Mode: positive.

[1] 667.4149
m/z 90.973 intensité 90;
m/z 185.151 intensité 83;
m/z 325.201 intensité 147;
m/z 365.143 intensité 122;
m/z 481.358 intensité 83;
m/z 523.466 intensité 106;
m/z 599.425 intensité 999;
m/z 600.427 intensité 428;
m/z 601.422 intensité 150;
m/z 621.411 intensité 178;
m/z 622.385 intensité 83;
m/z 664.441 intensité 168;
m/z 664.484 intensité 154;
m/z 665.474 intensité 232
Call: Neutral losses: CH2O2 to 621.411. Best ion formula, uncertain: C38H60NaO8+. A better scan would help confirm this. Retention time: 591 s.

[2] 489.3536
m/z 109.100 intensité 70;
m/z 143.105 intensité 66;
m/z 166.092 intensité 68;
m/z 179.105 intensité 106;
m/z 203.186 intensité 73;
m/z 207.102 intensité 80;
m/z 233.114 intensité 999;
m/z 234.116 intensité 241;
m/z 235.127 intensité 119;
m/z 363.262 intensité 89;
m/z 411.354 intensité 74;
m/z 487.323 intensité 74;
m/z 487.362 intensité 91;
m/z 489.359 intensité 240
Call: Ion C28H50NaO5+, likely [M+Na]+ of C28H50O5; structure open. A better scan would help confirm this. Retention time: 586 s.

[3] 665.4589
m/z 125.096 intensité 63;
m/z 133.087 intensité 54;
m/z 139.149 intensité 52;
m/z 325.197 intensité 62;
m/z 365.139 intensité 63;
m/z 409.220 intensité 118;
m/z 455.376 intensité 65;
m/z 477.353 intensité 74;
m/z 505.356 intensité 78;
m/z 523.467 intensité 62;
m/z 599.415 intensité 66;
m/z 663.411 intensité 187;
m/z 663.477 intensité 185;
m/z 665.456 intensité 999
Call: Small ions: 125.096 C8H13O+. Retention time: 581 s.

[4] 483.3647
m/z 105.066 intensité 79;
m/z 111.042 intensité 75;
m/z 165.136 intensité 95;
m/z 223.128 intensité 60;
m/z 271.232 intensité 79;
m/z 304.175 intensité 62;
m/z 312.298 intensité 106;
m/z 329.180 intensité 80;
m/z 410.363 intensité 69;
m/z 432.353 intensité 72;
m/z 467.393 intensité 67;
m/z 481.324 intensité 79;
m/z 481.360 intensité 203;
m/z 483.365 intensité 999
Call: No confident match or formula. Retention time: 575 s.

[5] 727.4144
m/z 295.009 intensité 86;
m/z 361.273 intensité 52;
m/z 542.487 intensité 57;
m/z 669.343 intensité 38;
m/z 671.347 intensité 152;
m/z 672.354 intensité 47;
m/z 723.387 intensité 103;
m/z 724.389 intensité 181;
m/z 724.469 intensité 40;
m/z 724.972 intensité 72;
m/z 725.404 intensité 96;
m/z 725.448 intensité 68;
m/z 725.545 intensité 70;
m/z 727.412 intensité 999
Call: No confident match or formula. Retention time: 579 s.

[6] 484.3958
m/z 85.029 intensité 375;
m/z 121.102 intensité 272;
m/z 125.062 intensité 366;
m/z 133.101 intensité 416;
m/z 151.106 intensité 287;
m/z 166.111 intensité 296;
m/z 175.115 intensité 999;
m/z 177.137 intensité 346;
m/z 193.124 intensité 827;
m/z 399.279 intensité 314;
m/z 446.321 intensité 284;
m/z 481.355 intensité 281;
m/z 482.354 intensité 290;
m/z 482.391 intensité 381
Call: Best ion formula, uncertain: C28H54NO5+. A better scan would help confirm this. Retention time: 587 s.

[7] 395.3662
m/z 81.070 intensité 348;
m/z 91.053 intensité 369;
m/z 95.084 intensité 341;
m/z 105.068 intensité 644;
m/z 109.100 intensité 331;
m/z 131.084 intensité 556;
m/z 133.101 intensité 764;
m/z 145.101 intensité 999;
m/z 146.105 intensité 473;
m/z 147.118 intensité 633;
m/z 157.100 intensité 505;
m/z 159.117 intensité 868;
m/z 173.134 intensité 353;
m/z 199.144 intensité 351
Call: The ion is C29H47+. A better scan would help confirm this. Retention time: 591 s.

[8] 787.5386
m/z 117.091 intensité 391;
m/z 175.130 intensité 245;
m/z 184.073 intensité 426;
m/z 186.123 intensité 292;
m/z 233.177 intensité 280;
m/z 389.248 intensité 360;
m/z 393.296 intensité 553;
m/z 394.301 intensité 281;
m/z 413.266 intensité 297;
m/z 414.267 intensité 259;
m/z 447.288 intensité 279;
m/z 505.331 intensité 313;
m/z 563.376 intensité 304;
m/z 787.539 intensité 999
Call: Small ions: 117.091 C6H13O2+. Retention time: 584 s.

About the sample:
Sample origin: Homo sapiens
MS platform: maXis
Study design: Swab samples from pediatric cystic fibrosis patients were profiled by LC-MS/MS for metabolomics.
Method: maXis LC-MS/MS
Clinical group: pediatric cystic fibrosis
Title: Pediatric CF samples
Tags: Cystic fibrosis, pediatric
